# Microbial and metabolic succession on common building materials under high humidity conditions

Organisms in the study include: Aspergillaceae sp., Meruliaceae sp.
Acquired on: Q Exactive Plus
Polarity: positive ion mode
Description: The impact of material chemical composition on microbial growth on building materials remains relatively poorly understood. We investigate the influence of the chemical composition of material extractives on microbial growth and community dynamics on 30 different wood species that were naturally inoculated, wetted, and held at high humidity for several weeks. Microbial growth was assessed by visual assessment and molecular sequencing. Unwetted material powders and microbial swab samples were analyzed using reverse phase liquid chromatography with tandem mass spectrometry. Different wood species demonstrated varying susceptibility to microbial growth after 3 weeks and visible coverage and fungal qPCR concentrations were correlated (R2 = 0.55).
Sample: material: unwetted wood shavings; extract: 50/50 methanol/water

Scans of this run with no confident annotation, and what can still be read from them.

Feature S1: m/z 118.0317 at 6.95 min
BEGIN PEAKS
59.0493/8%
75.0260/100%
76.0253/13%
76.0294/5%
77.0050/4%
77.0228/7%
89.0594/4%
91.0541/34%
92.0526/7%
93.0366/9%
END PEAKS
Reads as aluminium adduct ion (AlC2H7N2O2+).

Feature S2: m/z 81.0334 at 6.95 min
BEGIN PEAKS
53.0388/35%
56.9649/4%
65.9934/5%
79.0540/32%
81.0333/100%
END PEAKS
Ion formula C5H5O+; adduct and structure open.

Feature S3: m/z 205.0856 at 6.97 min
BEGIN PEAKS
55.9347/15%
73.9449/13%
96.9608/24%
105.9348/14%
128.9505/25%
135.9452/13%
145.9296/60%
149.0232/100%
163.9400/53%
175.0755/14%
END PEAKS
Best ion formula, uncertain: C12H13O3+. Much of the strong signal is not assigned to this ion.

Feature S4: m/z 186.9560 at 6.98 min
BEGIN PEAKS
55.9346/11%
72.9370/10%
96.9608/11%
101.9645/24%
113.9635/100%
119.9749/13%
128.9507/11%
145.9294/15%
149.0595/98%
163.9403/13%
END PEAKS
Reads as inorganic or metal-containing ion.

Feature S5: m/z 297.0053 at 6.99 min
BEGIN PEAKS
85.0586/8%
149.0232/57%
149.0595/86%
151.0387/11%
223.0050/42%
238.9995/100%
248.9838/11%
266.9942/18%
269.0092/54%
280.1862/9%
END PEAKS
Reads as calcium adduct ion (CaC8H14O7Cl+).

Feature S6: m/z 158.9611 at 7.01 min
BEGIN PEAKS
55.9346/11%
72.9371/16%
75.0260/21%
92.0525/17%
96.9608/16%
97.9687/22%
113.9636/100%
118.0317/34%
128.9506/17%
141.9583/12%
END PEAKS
Reads as inorganic or metal-containing ion.

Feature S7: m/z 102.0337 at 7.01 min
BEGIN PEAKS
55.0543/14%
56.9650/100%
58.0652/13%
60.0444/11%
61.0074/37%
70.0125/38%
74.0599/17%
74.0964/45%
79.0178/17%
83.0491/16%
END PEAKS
No formula scored well. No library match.

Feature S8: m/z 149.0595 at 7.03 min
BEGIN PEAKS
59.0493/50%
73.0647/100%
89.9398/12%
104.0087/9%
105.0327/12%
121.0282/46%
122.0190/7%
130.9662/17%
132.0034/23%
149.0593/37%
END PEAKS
Ion formula C9H9O2+; adduct and structure open.

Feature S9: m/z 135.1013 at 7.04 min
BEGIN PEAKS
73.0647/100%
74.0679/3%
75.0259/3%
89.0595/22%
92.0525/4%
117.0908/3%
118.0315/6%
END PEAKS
Likely 2-(2-Ethoxyethoxy)ethanol, CCOCCOCCO (C6H14O3, [M+H]+). Likely class: Organooxygen compounds.
Possible structures for C6H14O3 [M+H]+ (probability): 2-(2-Ethoxyethoxy)ethanol, CCOCCOCCO, p=0.80 | not listed, p=0.20
Peak formulas, by exact mass: 89.0595 C4H9O2+ (loss of C2H6O) | 73.0647 C4H9O+ from *CCOCC

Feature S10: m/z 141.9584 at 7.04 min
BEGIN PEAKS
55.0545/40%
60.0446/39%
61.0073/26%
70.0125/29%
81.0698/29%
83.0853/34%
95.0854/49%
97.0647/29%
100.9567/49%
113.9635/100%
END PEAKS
Reads as iron adduct ion (FeC3H4NO2+).

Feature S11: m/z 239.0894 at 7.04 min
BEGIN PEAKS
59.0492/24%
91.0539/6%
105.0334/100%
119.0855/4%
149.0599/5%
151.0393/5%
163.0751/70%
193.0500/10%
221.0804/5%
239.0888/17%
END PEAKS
Tentatively Lactone G (AA-DEG), O=C1CCCCC(=O)OCCOCCO1 (C10H16O5, [M+Na]+). This ion alone may not settle the call.
Peak formulas, by exact mass: 239.0888 precursor | 163.0751 C10H11O2+ (loss of H5NaO3) | 151.0393 C8H7O3+ (loss of C2H9NaO2) | 149.0599 C9H9O2+ (loss of CH7NaO3) | 119.0855 C9H11+ (loss of CH5NaO5) | 105.0334 C7H5O+ (loss of C3H11NaO4) | 91.0539 C7H7+ (loss of C3H9NaO5) | 59.0492 C3H7O+ (loss of C7H9NaO4)

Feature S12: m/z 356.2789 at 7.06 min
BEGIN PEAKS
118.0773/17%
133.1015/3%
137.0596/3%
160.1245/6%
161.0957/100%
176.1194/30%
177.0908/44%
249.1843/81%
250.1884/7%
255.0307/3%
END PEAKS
Tentatively 1,4-bis(2-tert-butylperoxypropan-2-yl)benzene, CC(C)(C)OOC(C)(C)c1ccc(C(C)(C)OOC(C)(C)C)cc1 (C20H34O4, [M+NH4]+).
Possible structures for C20H34O4 [M+NH4]+ (probability): 1,4-bis(2-tert-butylperoxypropan-2-yl)benzene, CC(C)(C)OOC(C)(C)c1ccc(C(C)(C)OOC(C)(C)C)cc1, p=0.57 | not listed, p=0.43
Peak formulas, by exact mass: 177.0908 C11H13O2+ (loss of C9H25NO2) | 176.1194 C12H16O+• | 161.0957 C11H13O+ (loss of C9H25NO3) | 118.0773 C9H10+•

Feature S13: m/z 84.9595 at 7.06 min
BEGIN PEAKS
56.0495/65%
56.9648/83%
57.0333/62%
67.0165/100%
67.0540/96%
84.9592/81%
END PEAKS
Reads as inorganic or metal-containing ion. This scan alone may not settle the call.

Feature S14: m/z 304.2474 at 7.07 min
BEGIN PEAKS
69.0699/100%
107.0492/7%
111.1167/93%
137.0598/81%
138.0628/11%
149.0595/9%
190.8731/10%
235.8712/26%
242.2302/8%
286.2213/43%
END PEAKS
Likely 2,2,4-Trimethyl-1,3-pentadienol diisobutyrate, CC(C)C(=O)OCC(C)(C)C(OC(=O)C(C)C)C(C)C (C16H30O4, [M+NH4]+).
Possible structures for C16H30O4 [M+NH4]+ (probability): 2,2,4-Trimethyl-1,3-pentadienol diisobutyrate, CC(C)C(=O)OCC(C)(C)C(OC(=O)C(C)C)C(C)C, p=0.84 | not listed, p=0.16
Peak formulas, by exact mass: 137.0598 C8H9O2+ (loss of C8H25NO2) | 111.1167 C8H15+ (loss of C8H19NO4) | 107.0492 C7H7O+ (loss of C9H27NO3) | 69.0699 C5H9+

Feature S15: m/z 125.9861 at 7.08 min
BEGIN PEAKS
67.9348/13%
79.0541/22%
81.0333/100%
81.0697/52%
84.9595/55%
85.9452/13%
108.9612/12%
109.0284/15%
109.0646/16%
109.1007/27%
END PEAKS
No formula scored well. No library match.
